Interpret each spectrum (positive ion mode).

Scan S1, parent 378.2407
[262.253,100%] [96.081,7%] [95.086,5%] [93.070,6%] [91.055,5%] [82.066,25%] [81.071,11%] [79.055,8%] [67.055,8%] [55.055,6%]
Ion formula C18H37NO5P+; adduct and structure open. Elutes at 5.6 min.

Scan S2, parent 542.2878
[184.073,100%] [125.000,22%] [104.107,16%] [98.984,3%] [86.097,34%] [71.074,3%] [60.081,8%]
Candidate ion formulas, none certain: C27H45NO8P+ 0.49. Fragments with one fitting formula: 104.107 C5H14NO+, 86.097 C5H12N+, 60.081 C3H10N+. Possible markers: 104.107 (choline). Elutes at 5.6 min.

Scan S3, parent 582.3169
[582.316,12%][precursor] [523.243,39%][C25H41NaO8P+ (C3H9N lost)] [399.250,6%] [184.073,4%] [146.982,10%][C2H5NaO4P+] [104.107,100%][C5H14NO+] [86.097,23%][C5H12N+] [71.074,4%] [60.081,6%][C3H10N+]
Likely the lipid PC 20:3 (C28H50NO8P, [M+Na]+). Confidence 0.75. Elutes at 5.6 min.

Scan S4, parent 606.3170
[606.316,9%][precursor] [547.243,43%][C27H41NaO8P+ (C3H9N lost)] [423.250,6%] [146.982,12%][C2H5NaO4P+] [104.107,100%][C5H14NO+] [86.097,22%][C5H12N+] [71.074,4%] [60.081,5%][C3H10N+]
Tentatively the lipid PC 22:5 (C30H50NO8P, [M+Na]+). Confidence 0.53. Elutes at 5.6 min.

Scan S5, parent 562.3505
[544.338,14%] [184.073,100%][C5H15NO4P+] [125.000,23%][C2H6O4P+] [104.107,23%][C5H14NO+] [86.097,33%][C5H12N+] [71.074,4%] [60.081,8%][C3H10N+]
Likely the lipid PC 20:2 (C28H52NO8P, [M+H]+). Confidence 0.82. Elutes at 5.7 min.

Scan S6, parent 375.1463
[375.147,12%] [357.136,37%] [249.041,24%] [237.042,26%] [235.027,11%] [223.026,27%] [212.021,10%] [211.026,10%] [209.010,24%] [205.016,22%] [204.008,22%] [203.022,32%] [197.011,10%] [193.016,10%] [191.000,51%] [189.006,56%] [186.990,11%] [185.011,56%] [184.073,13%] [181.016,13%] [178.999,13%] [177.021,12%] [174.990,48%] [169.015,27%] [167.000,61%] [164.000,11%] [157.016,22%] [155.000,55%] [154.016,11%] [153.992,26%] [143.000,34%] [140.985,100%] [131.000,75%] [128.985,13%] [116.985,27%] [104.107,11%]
Fragments with one fitting formula: 104.107 C5H14NO+. Elutes at 6.7 min.

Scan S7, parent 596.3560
[596.356,10%][precursor] [184.073,100%][C5H15NO4P+] [125.000,25%][C2H6O4P+] [104.107,5%][C5H14NO+] [98.984,3%] [86.097,39%][C5H12N+] [71.074,3%] [60.081,8%][C3H10N+]
Likely the lipid PC 20:1;O2 (C28H54NO10P, [M+H]+). Confidence 0.78. Elutes at 6.7 min.

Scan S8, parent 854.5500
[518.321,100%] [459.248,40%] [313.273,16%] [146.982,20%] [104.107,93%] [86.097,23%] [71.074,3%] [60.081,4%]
Fragments with one fitting formula: 104.107 C5H14NO+, 86.097 C5H12N+. Possible markers: 104.107 (choline). Elutes at 6.5 min.

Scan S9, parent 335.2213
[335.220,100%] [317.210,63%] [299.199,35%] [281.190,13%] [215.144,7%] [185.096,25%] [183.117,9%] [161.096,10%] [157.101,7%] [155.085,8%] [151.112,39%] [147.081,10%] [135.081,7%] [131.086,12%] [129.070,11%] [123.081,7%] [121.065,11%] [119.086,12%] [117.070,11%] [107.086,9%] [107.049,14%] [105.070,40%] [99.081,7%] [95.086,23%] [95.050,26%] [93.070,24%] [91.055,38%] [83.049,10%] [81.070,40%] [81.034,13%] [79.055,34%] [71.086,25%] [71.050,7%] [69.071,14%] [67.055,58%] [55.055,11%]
Mass differences fit 3 H2O to 281.190. Fragments with one fitting formula: 135.081 C9H11O+, 131.086 C10H11+, 129.070 C10H9+, 119.086 C9H11+, 117.070 C9H9+, 107.086 C8H11+, 107.049 C7H7O+, 105.070 C8H9+, 99.081 C6H11O+, 95.086 C7H11+, 95.050 C6H7O+, 93.070 C7H9+, 91.055 C7H7+, 83.049 C5H7O+, 81.070 C6H9+, 81.034 C5H5O+, 79.055 C6H7+, 71.086 C5H11+, 71.050 C4H7O+, 69.071 C5H9+, 67.055 C5H7+, 55.055 C4H7+. Possible markers: 91.055 (benzyl or tropylium). Elutes at 5.7 min.

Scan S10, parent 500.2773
[500.273,14%][precursor] [457.234,19%] [439.224,26%][C23H36O6P+ (C2H7NO lost)] [359.257,100%] [328.262,17%] [285.221,85%][C20H29O+] [267.210,50%] [243.210,21%] [201.164,31%][C15H21+] [198.053,11%][C5H13NO5P+] [197.132,13%] [187.148,15%][C14H19+] [173.021,11%][C3H10O6P+] [169.101,20%][C13H13+] [159.117,13%][C12H15+] [157.101,12%][C12H13+] [145.101,24%][C11H13+] [143.086,12%][C11H11+] [133.101,13%][C10H13+] [131.086,60%][C10H11+] [129.070,14%][C10H9+] [129.055,20%][C6H9O3+] [119.086,31%][C9H11+] [117.070,57%][C9H9+] [107.086,14%][C8H11+] [105.070,35%][C8H9+] [98.985,27%][H4O4P+] [95.086,23%][C7H11+] [93.070,35%][C7H9+] [91.055,59%][C7H7+] [81.070,35%][C6H9+] [79.055,44%][C6H7+] [69.070,12%][C5H9+] [67.055,42%][C5H7+] [62.061,79%][C2H8NO+] [55.055,13%][C4H7+]
Ion formula C25H43NO7P+; adduct and structure open. Confidence 1.00. Elutes at 5.6 min.

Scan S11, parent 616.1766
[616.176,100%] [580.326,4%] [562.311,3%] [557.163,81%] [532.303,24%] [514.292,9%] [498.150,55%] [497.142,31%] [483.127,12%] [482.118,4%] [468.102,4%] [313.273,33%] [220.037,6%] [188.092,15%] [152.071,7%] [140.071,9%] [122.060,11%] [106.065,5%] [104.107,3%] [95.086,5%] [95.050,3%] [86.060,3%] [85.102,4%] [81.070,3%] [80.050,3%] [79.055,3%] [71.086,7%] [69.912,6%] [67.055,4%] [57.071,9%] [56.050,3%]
Fragments with one fitting formula: 106.065 C7H8N+, 95.086 C7H11+, 71.086 C5H11+, 57.071 C4H9+. Elutes at 6.3 min.

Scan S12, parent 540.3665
[540.369,29%][precursor] [522.355,4%] [184.073,52%][C5H15NO4P+] [125.000,19%][C2H6O4P+] [104.107,100%][C5H14NO+] [98.985,3%] [86.097,40%][C5H12N+] [71.074,4%] [60.082,15%][C3H10N+]
Likely formula C26H54NO8P ([M+H]+, ion C26H55NO8P+). Confidence 0.95. Elutes at 6.7 min.

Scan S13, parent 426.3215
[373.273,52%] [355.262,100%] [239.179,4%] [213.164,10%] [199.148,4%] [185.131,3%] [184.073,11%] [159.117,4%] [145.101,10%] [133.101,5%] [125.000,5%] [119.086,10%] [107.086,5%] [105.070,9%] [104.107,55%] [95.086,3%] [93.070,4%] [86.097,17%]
Ion formula C24H44NO5+; adduct and structure open. Elutes at 5.6 min.

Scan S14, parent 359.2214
[359.220,100%][precursor] [341.211,24%][C20H30NaO3+ (H2O lost)] [145.101,18%][C11H13+] [133.102,12%][C10H13+] [131.086,16%][C10H11+] [129.070,12%][C10H9+] [121.101,15%][C9H13+] [119.086,16%][C9H11+] [117.070,26%][C9H9+] [109.065,19%][C7H9O+] [105.070,25%][C8H9+] [97.065,11%][C6H9O+] [95.086,14%][C7H11+] [93.070,42%][C7H9+] [91.055,56%][C7H7+] [85.029,25%][C4H5O2+] [81.070,47%][C6H9+] [79.055,42%][C6H7+] [69.981,78%] [67.055,17%][C5H7+]
Tentative composition C20H32NaO4+. Confidence 0.74. Elutes at 5.8 min.

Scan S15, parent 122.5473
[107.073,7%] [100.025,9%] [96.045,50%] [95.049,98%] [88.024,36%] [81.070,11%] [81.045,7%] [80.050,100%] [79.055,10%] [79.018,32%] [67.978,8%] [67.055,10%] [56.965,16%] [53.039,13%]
Not annotated. Elutes at 6.6 min.

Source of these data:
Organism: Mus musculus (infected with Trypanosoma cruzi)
Instrument: Q Exactive
Latitude and longitude as deposited: 35.19 N, 97.44 W
Method: polar C18, positive mode, Q Exactive
Treatment: carnitine
Extract: methanol (100%)
Material: blood plasma
Health: acute Chagas disease
Study: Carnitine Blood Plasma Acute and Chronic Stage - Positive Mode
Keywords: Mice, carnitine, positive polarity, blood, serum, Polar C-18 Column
